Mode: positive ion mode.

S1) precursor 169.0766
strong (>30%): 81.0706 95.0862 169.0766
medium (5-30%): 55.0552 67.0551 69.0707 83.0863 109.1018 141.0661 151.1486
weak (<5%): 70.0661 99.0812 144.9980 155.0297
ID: Fragments with one fitting formula: 109.1018 C8H13+, 95.0862 C7H11+. Formula: undetermined. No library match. tR 14.5 min.

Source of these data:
Source: Pseudomonas fluorescens
Mass spectrometer: Q Exactive
Preparation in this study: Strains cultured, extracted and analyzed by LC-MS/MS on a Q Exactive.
Sample metadata: strain: PgKB31
Data set: Tiny Earth JGI strains Batch 1
Keywords: Tiny Earth, JGI, Antibiotic Discovery
